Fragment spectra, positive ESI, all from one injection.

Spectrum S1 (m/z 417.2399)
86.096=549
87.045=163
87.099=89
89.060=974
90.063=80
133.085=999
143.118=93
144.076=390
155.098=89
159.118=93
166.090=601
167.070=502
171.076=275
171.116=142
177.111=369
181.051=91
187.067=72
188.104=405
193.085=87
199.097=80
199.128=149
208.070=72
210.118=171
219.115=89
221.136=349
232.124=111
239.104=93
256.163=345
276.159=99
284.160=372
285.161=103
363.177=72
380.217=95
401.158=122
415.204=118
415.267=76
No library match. No formula scored well. By mass alone: 171.116 C13H15+, 171.076 C7H11N2O3+, 144.076 C5H10N3O2+, 143.118 C7H15N2O+, 89.060 C4H9O2+, 86.096 C5H12N+. Eluted at 3.1 min.

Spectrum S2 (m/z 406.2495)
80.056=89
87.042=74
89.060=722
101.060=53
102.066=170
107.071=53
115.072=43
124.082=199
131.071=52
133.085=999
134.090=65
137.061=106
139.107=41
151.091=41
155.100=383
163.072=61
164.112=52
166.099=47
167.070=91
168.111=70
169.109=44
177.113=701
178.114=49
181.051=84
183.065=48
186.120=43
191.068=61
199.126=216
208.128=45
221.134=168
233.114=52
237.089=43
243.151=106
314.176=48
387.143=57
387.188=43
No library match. No formula scored well. By mass alone: 101.060 C5H9O2+, 89.060 C4H9O2+. Eluted at 3.1 min.

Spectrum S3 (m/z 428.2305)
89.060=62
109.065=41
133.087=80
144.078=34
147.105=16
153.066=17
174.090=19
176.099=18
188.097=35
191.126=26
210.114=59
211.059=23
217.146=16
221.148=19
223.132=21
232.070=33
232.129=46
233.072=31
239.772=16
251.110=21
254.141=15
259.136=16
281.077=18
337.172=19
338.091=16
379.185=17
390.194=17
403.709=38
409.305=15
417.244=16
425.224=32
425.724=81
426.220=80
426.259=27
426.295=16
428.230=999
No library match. No formula scored well. By mass alone: 153.066 C7H9N2O2+, 109.065 C7H9O+, 89.060 C4H9O2+. Eluted at 3.1 min.

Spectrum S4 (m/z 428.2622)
80.054=99
89.060=617 [C4H9O2+]
102.067=126
124.080=205
133.085=999
134.088=62
146.093=154
155.099=324
164.105=61
168.106=51
175.096=58 [C8H15O4+]
177.113=583
190.120=48
199.126=150
221.139=196 [C10H21O5+]
265.167=73
426.216=48
426.250=46
Ion formula probably C22H38NO7+. This scan alone may not settle the call. Eluted at 3.1 min.

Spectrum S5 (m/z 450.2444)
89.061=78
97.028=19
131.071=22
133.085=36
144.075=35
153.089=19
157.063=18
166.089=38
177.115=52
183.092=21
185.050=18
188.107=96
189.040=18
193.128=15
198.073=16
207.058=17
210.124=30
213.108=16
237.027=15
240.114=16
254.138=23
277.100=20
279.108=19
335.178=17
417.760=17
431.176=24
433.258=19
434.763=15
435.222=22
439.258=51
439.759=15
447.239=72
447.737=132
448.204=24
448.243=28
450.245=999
Ion formula probably C22H37NNaO7+. Another ion of the same compound would help confirm this. Eluted at 3.2 min.

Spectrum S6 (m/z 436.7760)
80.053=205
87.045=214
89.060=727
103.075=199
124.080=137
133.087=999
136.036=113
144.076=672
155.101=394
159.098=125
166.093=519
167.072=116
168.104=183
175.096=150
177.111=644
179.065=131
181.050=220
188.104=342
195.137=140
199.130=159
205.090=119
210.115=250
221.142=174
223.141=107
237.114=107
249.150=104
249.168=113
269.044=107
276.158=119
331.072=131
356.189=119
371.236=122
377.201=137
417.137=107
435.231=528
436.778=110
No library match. No formula scored well. By mass alone: 144.076 C5H10N3O2+, 89.060 C4H9O2+. Eluted at 3.2 min.

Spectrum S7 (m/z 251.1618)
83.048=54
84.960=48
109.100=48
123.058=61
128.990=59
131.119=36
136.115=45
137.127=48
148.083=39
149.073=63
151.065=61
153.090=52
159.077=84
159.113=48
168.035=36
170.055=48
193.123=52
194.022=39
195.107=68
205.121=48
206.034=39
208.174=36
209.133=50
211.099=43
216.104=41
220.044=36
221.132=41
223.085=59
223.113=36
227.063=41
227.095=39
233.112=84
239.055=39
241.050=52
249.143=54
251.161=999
Ion formula probably C13H24NaO3+. This scan alone may not settle the call. Eluted at 3.2 min.

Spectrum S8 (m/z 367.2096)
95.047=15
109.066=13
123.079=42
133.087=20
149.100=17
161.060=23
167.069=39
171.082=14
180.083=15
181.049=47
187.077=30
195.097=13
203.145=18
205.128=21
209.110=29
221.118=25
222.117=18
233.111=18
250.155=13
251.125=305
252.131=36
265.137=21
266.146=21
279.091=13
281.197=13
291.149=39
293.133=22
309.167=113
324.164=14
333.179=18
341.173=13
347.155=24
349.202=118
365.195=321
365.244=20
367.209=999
Ion formula probably C18H32NaO6+. This scan alone may not settle the call. Eluted at 3.2 min.

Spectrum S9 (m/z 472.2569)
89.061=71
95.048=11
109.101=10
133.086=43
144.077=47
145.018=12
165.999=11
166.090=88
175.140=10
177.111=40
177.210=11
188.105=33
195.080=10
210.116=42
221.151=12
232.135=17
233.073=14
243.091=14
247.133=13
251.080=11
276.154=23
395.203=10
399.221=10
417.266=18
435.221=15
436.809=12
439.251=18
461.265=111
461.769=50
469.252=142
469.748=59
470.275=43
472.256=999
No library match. No formula scored well. By mass alone: 144.077 C5H10N3O2+, 109.101 C8H13+. Eluted at 3.2 min.

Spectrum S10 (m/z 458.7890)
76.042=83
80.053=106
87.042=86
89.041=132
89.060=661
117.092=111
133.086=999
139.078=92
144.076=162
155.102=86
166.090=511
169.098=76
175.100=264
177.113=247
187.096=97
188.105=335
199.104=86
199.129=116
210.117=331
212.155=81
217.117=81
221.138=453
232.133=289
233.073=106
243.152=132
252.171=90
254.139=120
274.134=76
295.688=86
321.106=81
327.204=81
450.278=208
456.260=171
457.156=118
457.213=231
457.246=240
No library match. No formula scored well. By mass alone: 89.060 C4H9O2+. Eluted at 3.2 min.

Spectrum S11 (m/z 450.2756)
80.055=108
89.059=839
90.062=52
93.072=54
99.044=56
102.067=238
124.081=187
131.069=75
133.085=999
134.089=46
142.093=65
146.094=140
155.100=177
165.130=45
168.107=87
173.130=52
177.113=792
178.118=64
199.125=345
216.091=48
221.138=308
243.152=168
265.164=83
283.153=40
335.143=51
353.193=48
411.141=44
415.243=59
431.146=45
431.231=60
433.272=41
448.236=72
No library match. No formula scored well. By mass alone: 99.044 C5H7O2+, 89.059 C4H9O2+. Eluted at 3.2 min.

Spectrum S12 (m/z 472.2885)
80.055=261
87.044=282 [C4H7O2+]
89.061=999 [C4H9O2+]
90.067=57
97.066=42
102.066=169
111.078=55
124.080=248
131.071=112 [C6H11O3+]
133.085=805
134.091=100
142.089=97
146.093=66
155.100=486
161.117=49 [C8H17O3+]
164.106=93 [C10H14NO+]
168.104=57
175.093=47
175.115=57
175.138=60
177.112=883
178.112=47
199.125=244
200.124=56
203.115=42
221.138=456 [C10H21O5+]
224.048=45
243.154=67
283.174=86 [C12H27O7+]
329.162=49
399.250=46
451.276=63
469.251=323
469.748=103
470.250=83
470.278=73
Ion formula probably C24H42NO8+. This scan alone may not settle the call. Eluted at 3.2 min.

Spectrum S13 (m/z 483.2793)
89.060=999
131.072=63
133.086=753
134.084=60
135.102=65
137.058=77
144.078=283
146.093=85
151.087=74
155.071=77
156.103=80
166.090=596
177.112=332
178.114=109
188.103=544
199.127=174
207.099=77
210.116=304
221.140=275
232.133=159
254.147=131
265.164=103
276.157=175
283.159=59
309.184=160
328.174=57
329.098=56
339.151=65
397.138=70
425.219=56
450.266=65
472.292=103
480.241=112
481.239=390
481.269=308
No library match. No formula scored well. By mass alone: 89.060 C4H9O2+. Eluted at 3.2 min.

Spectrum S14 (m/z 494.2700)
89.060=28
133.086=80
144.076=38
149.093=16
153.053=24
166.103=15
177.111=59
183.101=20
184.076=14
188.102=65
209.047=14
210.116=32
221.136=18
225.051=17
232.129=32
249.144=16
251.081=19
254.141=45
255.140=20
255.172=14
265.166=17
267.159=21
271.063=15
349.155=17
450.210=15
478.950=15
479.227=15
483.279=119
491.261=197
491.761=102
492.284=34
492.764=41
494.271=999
Ion formula probably C24H41NNaO8+. Another ion of the same compound would help confirm this. Eluted at 3.2 min.

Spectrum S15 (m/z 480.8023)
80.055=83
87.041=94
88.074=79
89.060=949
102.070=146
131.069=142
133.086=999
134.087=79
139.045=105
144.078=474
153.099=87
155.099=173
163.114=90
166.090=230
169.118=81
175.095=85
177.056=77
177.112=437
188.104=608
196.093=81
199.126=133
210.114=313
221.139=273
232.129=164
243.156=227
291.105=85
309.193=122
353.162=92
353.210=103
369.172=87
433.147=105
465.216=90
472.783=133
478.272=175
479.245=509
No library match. No formula scored well. By mass alone: 89.060 C4H9O2+. Eluted at 3.3 min.
